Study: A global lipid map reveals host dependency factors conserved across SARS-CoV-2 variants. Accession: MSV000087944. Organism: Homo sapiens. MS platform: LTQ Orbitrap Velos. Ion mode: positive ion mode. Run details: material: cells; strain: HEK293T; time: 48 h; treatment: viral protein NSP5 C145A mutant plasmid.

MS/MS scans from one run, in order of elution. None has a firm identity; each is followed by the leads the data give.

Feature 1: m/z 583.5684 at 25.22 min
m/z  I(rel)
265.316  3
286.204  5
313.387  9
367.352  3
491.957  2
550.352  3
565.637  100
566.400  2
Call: Best ion formula, uncertain: C37H75O4+. A better scan would help confirm this. Much of the strong signal is not assigned to this ion.

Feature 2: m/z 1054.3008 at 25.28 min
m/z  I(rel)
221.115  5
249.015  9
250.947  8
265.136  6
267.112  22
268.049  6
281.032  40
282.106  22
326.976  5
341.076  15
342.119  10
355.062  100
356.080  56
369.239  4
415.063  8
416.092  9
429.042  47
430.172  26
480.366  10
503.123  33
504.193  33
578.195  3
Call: Reads as siloxane background ion. A better scan would help confirm this.

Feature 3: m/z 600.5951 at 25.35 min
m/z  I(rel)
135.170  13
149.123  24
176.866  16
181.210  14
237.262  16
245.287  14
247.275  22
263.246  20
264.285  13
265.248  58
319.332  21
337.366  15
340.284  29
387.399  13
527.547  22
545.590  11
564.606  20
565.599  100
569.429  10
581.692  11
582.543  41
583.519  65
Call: Best ion formula, uncertain: C37H78NO4+. A better scan would help confirm this. Much of the strong signal is not assigned to this ion.

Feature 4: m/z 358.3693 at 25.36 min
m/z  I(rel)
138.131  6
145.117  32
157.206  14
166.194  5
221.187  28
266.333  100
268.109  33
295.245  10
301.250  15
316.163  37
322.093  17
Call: Best ion formula, uncertain: C22H48NO2+.

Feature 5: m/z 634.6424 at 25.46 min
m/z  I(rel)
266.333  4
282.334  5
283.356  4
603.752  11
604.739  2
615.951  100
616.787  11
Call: Best ion formula, uncertain: C42H82NO2+. What was isolated is the M+2 isotope of that ion.

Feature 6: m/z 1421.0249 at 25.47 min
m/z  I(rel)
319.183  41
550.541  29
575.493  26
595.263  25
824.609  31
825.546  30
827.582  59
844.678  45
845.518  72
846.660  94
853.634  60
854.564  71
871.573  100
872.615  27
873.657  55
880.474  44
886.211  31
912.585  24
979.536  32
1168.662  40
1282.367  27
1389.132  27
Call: Best ion formula, uncertain: C77H148NO17P2+. Much of the strong signal is not assigned to this ion.

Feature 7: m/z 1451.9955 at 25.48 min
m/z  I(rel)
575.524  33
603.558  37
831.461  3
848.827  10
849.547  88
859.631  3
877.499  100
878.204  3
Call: Best ion formula, uncertain: C79H146NaO17P2+. A better scan would help confirm this. Much of the strong signal is not assigned to this ion.

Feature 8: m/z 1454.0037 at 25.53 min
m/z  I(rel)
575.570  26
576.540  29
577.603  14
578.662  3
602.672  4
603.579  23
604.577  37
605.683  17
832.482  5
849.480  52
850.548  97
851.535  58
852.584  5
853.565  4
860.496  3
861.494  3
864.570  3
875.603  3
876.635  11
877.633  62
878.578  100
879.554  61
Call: Best ion formula, uncertain: C79H146NaO17P2+. What was isolated is the M+2 isotope of that ion.
